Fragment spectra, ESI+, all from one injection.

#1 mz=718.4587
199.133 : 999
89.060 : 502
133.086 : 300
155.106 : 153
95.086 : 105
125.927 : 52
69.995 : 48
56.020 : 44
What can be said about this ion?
Ion C33H68NO15+, likely [M+NH4]+ of C33H64O15; structure open. Estimated probability 0.71. Retention 283 s.
Annotated peaks: 89.060 = C4H9O2+; 95.086 = C7H11+; 155.106 = C9H15O2+; 199.133 = C11H19O3+

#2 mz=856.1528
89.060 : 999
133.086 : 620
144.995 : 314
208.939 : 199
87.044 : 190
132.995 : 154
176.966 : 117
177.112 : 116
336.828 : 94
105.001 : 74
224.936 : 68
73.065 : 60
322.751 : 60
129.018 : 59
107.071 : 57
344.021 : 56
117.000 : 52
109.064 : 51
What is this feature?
By mass alone: 129.018 C5H5O4+, 107.071 C4H11O3+, 89.060 C4H9O2+, 87.044 C4H7O2+, 73.065 C4H9O+. Retention 305 s.

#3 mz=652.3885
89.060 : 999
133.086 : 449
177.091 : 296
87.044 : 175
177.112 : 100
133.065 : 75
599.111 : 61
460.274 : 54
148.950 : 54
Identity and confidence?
By mass alone: 89.060 C4H9O2+, 87.044 C4H7O2+. Formula candidates: C31H58NO13+ (88% of fragment height). Retention 289 s.

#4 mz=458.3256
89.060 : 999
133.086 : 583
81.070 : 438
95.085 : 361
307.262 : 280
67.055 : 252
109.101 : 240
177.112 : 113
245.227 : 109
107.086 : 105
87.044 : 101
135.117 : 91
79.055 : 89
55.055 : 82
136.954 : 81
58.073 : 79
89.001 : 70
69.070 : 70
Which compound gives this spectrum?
Ion formula C28H44NO4+; adduct and structure open. This scan alone may not settle the call. Estimated probability 0.91. Retention 388 s.
Annotated peaks: 55.055 = C4H7+; 67.055 = C5H7+; 69.070 = C5H9+; 79.055 = C6H7+; 81.070 = C6H9+; 87.044 = C4H7O2+; 95.085 = C7H11+; 107.086 = C8H11+; 109.101 = C8H13+; 135.117 = C10H15+; 245.227 = C18H29+; 307.262 = C20H35O2+

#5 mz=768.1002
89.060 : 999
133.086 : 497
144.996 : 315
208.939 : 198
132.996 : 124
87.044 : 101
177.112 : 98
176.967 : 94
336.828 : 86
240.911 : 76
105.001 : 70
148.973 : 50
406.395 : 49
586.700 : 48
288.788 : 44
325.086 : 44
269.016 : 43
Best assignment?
By mass alone: 89.060 C4H9O2+, 87.044 C4H7O2+. Retention 303 s.

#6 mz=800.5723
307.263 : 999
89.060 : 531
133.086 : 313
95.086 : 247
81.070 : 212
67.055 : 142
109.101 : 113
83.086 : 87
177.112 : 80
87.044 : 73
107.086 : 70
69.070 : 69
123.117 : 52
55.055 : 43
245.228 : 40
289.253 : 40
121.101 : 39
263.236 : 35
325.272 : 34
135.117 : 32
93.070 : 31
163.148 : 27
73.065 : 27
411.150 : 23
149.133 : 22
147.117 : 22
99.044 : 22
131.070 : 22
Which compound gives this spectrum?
Ion formula probably C40H82NO14+. Estimated probability 0.58. Retention 391 s.
Possible structures for C40H78O14 [M+NH4]+ (probability): CCCCCCC(O)CC=CCCCCCCCC(=O)OCCOCCOCCOCCOCCOCCOCCOCCOCCOCCOCCO (in silico), p=19%; other, p=81%
Annotated peaks: 55.055 = C4H7+; 67.055 = C5H7+; 69.070 = C5H9+; 81.070 = C6H9+; 83.086 = C6H11+; 87.044 = C4H7O2+; 89.060 = C4H9O2+; 95.086 = C7H11+; 107.086 = C8H11+; 109.101 = C8H13+; 123.117 = C9H15+; 177.112 = C8H17O4+; 307.263 = C20H35O2+

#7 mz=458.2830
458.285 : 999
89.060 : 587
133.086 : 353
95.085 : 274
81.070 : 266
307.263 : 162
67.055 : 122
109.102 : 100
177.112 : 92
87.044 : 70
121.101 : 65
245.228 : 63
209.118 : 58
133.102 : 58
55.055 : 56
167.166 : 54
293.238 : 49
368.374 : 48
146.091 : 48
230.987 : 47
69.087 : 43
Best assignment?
By mass alone: 109.102 C8H13+, 95.085 C7H11+, 89.060 C4H9O2+, 87.044 C4H7O2+, 81.070 C6H9+, 67.055 C5H7+, 55.055 C4H7+. Retention 388 s.

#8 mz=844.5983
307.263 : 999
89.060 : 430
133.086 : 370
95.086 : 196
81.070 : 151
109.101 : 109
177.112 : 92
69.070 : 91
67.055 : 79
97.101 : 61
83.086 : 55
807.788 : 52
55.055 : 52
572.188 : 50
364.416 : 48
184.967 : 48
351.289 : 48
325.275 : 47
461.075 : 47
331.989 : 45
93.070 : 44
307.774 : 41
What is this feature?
By mass alone: 109.101 C8H13+, 97.101 C7H13+, 95.086 C7H11+, 89.060 C4H9O2+, 83.086 C6H11+, 81.070 C6H9+, 69.070 C5H9+, 67.055 C5H7+, 55.055 C4H7+. Retention 391 s.

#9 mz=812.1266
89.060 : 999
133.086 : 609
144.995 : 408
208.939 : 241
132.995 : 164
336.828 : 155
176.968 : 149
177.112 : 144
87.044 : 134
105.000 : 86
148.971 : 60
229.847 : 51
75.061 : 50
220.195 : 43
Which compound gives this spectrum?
By mass alone: 89.060 C4H9O2+, 87.044 C4H7O2+. Retention 304 s.

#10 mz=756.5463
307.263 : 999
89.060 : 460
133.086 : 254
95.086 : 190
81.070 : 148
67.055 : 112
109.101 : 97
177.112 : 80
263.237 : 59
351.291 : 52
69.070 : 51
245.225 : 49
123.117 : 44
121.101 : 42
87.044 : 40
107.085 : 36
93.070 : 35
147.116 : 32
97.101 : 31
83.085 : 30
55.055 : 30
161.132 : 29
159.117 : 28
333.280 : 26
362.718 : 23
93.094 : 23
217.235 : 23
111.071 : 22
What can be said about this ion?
Formula candidates: C38H78NO13+ (90% of fragment height). If C38H78NO13+: peaks explained: 307.263 C20H35O2+, 263.237 C18H31O+, 245.225 C18H29+, 177.112 C8H17O4+, 123.117 C9H15+, 121.101 C9H13+, 109.101 C8H13+, 95.086 C7H11+, 89.060 C4H9O2+, 81.070 C6H9+, 69.070 C5H9+, 67.055 C5H7+. Retention 392 s.

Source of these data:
Source given for the study: environmental samples
Instrument: Q Exactive
Method: C18 reversed-phase, positive mode, Q Exactive DDA
Project: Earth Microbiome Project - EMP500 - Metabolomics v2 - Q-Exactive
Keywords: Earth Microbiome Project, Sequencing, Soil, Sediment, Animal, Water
